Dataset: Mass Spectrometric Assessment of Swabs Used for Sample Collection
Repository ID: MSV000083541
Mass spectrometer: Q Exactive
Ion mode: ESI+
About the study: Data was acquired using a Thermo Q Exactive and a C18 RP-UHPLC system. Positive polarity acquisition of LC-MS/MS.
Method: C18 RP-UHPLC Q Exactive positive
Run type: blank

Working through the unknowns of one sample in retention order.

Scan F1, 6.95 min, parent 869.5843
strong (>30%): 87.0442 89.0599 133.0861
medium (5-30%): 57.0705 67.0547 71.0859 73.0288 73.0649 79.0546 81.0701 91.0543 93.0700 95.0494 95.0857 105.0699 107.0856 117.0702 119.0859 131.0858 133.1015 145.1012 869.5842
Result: C42H86NaO16+; most likely C42H86O16 as [M+Na]+. No structure assigned. Class: Organooxygen compounds. Another ion of the same compound would help confirm this.
Fragment ions: 869.5842: C42H86NaO16+ (precursor); 145.1012: C11H13+; 131.0858: C10H11+; 119.0859: C9H11+; 117.0702: C9H9+; 107.0856: C8H11+; 105.0699: C8H9+; 95.0857: C7H11+; 95.0494: C6H7O+; 93.0700: C7H9+; 91.0543: C7H7+; 89.0599: C4H9O2+; 87.0442: C4H7O2+; 81.0701: C6H9+; 79.0546: C6H7+; 73.0649: C4H9O+; 73.0288: C3H5O2+; 71.0859: C5H11+; 67.0547: C5H7+; 57.0705: C4H9+

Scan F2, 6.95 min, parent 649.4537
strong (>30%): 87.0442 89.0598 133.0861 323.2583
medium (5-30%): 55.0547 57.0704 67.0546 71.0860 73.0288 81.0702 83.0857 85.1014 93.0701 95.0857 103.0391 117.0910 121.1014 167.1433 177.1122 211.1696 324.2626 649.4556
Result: Best ion formula, uncertain: C32H66NaO11+. Another ion of the same compound would help confirm this.
Fragment ions: 649.4556: C32H66NaO11+ (precursor); 323.2583: C20H35O3+; 211.1696: C13H23O2+; 167.1433: C11H19O+; 121.1014: C9H13+; 117.0910: C6H13O2+; 103.0391: C4H7O3+; 95.0857: C7H11+; 93.0701: C7H9+; 89.0598: C4H9O2+; 87.0442: C4H7O2+; 85.1014: C6H13+; 83.0857: C6H11+; 81.0702: C6H9+; 73.0288: C3H5O2+; 71.0860: C5H11+; 67.0546: C5H7+; 57.0704: C4H9+; 55.0547: C4H7+

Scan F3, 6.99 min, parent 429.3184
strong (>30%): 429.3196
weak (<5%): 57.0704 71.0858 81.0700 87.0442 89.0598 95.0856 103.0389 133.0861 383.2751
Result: Fragments with one fitting formula: 103.0389 C4H7O3+, 95.0856 C7H11+, 89.0598 C4H9O2+, 87.0442 C4H7O2+, 81.0700 C6H9+, 71.0858 C5H11+, 57.0704 C4H9+. Often a marker: 89.0598 (polyethylene glycol unit); isomers are possible. Ranked ion formulas (unconfirmed): C24H45O6+ (score 0.18, explains 89%); C22H46NaO6+ (score 0.14, explains 100%). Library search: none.

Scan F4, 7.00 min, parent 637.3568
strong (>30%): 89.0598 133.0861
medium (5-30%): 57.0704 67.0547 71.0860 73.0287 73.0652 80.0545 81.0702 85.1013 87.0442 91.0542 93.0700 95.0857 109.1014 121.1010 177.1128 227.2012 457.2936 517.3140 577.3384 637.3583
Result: Fragments with one fitting formula: 121.1010 C9H13+, 109.1014 C8H13+, 95.0857 C7H11+, 93.0700 C7H9+, 91.0542 C7H7+, 89.0598 C4H9O2+, 87.0442 C4H7O2+, 85.1013 C6H13+, 81.0702 C6H9+, 73.0652 C4H9O+, 73.0287 C3H5O2+, 71.0860 C5H11+, 67.0547 C5H7+, 57.0704 C4H9+. Often a marker: 89.0598 (polyethylene glycol unit); isomers are possible. Ranked ion formulas (unconfirmed): C34H53O11+ (score 0.17, explains 96%). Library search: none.

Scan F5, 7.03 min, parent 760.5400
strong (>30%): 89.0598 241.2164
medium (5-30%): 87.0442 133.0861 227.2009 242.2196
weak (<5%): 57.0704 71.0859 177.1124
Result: Best ion formula, uncertain: C37H78NO14+.
Fragment ions: 241.2164: C15H29O2+; 227.2009: C14H27O2+; 89.0598: C4H9O2+; 87.0442: C4H7O2+; 71.0859: C5H11+; 57.0704: C4H9+

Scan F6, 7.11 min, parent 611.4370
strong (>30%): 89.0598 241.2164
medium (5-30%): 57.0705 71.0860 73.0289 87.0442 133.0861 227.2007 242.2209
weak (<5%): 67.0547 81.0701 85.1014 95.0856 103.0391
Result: Best ion formula, uncertain: C31H63O11+. Another ion of the same compound would help confirm this.
Fragment ions: 241.2164: C15H29O2+; 227.2007: C14H27O2+; 103.0391: C4H7O3+; 95.0856: C7H11+; 89.0598: C4H9O2+; 87.0442: C4H7O2+; 85.1014: C6H13+; 81.0701: C6H9+; 73.0289: C3H5O2+; 71.0860: C5H11+; 67.0547: C5H7+; 57.0705: C4H9+

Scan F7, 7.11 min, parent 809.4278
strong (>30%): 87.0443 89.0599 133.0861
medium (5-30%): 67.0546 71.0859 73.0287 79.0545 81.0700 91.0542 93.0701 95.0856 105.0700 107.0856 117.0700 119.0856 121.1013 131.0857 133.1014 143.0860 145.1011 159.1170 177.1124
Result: Fragments with one fitting formula: 159.1170 C12H15+, 145.1011 C11H13+, 143.0860 C11H11+, 131.0857 C10H11+, 121.1013 C9H13+, 119.0856 C9H11+, 117.0700 C9H9+, 107.0856 C8H11+, 105.0700 C8H9+, 95.0856 C7H11+, 93.0701 C7H9+, 91.0542 C7H7+, 89.0599 C4H9O2+, 87.0443 C4H7O2+, 81.0700 C6H9+, 79.0545 C6H7+, 73.0287 C3H5O2+, 71.0859 C5H11+, 67.0546 C5H7+. Often a marker: 91.0542 (benzyl or tropylium), 89.0599 (polyethylene glycol unit); isomers are possible. Formula: undetermined. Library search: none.

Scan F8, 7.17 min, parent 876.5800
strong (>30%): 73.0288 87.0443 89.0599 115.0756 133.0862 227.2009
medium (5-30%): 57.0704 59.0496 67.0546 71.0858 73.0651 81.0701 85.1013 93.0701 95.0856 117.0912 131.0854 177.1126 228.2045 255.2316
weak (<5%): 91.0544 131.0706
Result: Fragments with one fitting formula: 131.0854 C10H11+, 95.0856 C7H11+, 93.0701 C7H9+, 89.0599 C4H9O2+, 87.0443 C4H7O2+, 85.1013 C6H13+, 81.0701 C6H9+, 73.0288 C3H5O2+, 71.0858 C5H11+, 67.0546 C5H7+, 59.0496 C3H7O+, 57.0704 C4H9+. Often a marker: 89.0599 (polyethylene glycol unit); isomers are possible. Formula: undetermined. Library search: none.
